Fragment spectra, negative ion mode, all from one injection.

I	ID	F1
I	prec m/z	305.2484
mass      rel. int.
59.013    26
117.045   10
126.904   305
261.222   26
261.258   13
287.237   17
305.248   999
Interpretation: The ion is C20H33O2-. Collision energy 30.

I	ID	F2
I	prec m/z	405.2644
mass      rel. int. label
247.134   6         C15H19O3-
361.311   6
405.264   999       C24H37O5- (precursor)
Interpretation: Likely formula C24H38O5 ([M-H]-, ion C24H37O5-). Class: Benzene and substituted derivatives. This scan alone may not settle the call. Estimated probability 0.93. Collision energy 25.
Ranked candidates for C24H38O5 [M-H]-: bis(2-ethylhexyl) 4-hydroxybenzene-1,2-dicarboxylate, CCCCC(CC)COC(=O)c1ccc(O)cc1C(=O)OCC(CC)CCCC (25%) | none of these (75%)

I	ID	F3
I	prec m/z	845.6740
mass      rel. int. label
785.652   559       C45H90N2O6P- loss of C2H4O2
786.656   184
845.673   999       C47H94N2O8P- (precursor)
Interpretation: Probably SM 41:1;O2, C46H93N2O6P, as [M+HCOO]-. Estimated probability 0.72. Collision energy 10.

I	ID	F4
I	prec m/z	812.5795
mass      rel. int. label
112.985   229
190.947   18
303.232   45        C20H31O2-
752.558   463       C43H79NO7P- loss of C2H4O2
753.562   86
812.580   999       C45H83NO9P- (precursor)
Interpretation: A weak lead: PE O-38:4, C43H80NO7P, [M+CH3COO]-. Estimated probability 0.64. Collision energy 10.

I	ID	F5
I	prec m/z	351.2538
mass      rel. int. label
71.014    19        C3H3O2-
89.024    280       C3H5O3-
279.233   262       C18H31O2- loss of C3H4O2
280.236   35
351.253   999       C21H35O4- (precursor)
Interpretation: A weak lead: FA 18:2 ester of lactic acid, C21H36O4, [M-H]-. Estimated probability 0.54. Collision energy 10.

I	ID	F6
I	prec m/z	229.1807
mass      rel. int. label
155.107   14        C9H15O2- loss of C4H10O
173.118   5         C9H17O3- loss of C4H8
229.181   999       C13H25O3- (precursor)
Interpretation: Likely formula C13H26O3 ([M-H]-, ion C13H25O3-). This scan alone may not settle the call. Estimated probability 0.84. Collision energy 25.

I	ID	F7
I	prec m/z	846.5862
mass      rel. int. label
112.985   41
295.227   23        C18H31O3-
391.224   42        C19H36O6P-
409.235   19
786.564   547       C43H81NO9P- loss of C2H4O2
787.569   116
846.586   999       C45H85NO11P- (precursor)
Interpretation: Best ion formula, uncertain: C45H85NO11P-. Estimated probability 0.84. Collision energy 10.

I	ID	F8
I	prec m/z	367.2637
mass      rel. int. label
177.128   999       C12H17O-
178.132   95
367.264   726       C25H35O2- (precursor)
Interpretation: Likely formula C25H36O2 ([M-H]-, ion C25H35O2-). Estimated probability 0.80. Collision energy 30.
Ranked candidates for C25H36O2 [M-H]-: 2,2'-Methylenebis(6-tert-butyl-4-ethylphenol), CCc1cc(Cc2cc(CC)cc(C(C)(C)C)c2O)c(O)c(C(C)(C)C)c1 (21%) | none of these (79%)

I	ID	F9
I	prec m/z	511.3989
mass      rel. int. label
315.253   490       C18H35O4-
316.256   50
511.399   999       C30H55O6- (precursor)
Interpretation: Best ion formula, uncertain: C30H55O6-. Estimated probability 0.69. Collision energy 10.

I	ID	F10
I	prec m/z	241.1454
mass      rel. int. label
133.077   999       C8H9N2-
134.080   75
241.145   485       C14H17N4- (precursor)
Interpretation: Likely formula C14H18N4 ([M-H]-, ion C14H17N4-). Estimated probability 0.74. Collision energy 10.

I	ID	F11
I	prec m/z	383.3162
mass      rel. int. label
178.231   6
364.294   6
365.306   40        C23H41O3- loss of H2O
383.316   999       C23H43O4- (precursor)
Interpretation: Likely formula C23H44O4 ([M-H]-, ion C23H43O4-). Class: Fatty Acyls. Estimated probability 0.84. Collision energy 20.

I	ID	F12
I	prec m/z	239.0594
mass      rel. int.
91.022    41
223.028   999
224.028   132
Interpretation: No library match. Ranked ion formulas (unconfirmed): C8H15O6S-, score 0.78; C11H12ClN2O2-, score 0.21. The first would be C8H16O6S as [M-H]-. Assuming C8H15O6S-: main product ions: 223.028 C7H11O6S-, 91.022 C3H7OS-. Collision energy 20.

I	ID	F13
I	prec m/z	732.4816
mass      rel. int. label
165.129   999       C11H17O-
166.133   69
168.044   31
209.119   56
227.130   160       C12H19O4-
241.145   62
255.234   73        C16H31O2-
283.265   515       C18H35O2-
284.268   63
508.341   50        C25H51NO7P-
Interpretation: A weak lead: PC 30:2;O2, C38H72NO10P, [M-H]-. Estimated probability 0.63. Collision energy 25.

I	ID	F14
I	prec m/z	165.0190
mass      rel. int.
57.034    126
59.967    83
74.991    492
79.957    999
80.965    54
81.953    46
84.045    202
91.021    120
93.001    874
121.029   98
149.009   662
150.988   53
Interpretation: Likely formula C8H6O4 ([M-H]-, ion C8H5O4-). Some main peaks are unassigned, so the spectrum may be mixed. Collision energy 50.

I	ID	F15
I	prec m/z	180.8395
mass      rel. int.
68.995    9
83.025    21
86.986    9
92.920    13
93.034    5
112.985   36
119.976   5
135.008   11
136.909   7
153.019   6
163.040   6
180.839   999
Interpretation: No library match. No formula scored well. Collision energy 20.

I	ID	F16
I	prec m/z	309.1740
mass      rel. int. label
96.960    181       HO4S-
122.976   10        C2H3O4S-
197.082   6
247.207   6
265.217   6
265.253   8
291.196   16
309.174   999       C14H29O5S- (precursor)
Interpretation: Likely C12-ae1s (tentative), CCCCCCCCCCCCOCCOS(=O)(=O)O or a close isomer (C14H30O5S, [M-H]-). Class: Organic sulfuric acids and derivatives. Estimated probability 0.79. Collision energy 30.
Ranked candidates for C14H30O5S [M-H]-: C12-ae1s (tentative), CCCCCCCCCCCCOCCOS(=O)(=O)O (79%) | none of these (21%)

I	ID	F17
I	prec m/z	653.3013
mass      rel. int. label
78.959    457       O3P-
152.996   49        C3H6O5P-
255.233   25
283.264   21
285.126   627       C14H22O4P-
286.130   37
447.134   169       C19H29O8P2-
653.301   999       C33H51O9P2- (precursor)
Interpretation: Best ion formula, uncertain: C33H51O9P2-. Estimated probability 0.64. Collision energy 30.

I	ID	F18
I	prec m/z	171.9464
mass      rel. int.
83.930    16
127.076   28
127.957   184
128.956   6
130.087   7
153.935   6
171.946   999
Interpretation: Likely inorganic or metal-containing ion. Estimated probability 0.80. Collision energy 10.

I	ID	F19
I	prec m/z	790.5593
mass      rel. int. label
112.984   33
281.247   24
327.231   25        C22H31O2-
729.561   73
730.537   379       C40H77NO8P- loss of C2H4O2
731.542   96
790.557   999       C42H81NO10P- (precursor)
Interpretation: A weak lead: PE 35:1, C40H78NO8P, [M+CH3COO]-. Estimated probability 0.69. Collision energy 10.

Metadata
Study organism: Homo sapiens
Project: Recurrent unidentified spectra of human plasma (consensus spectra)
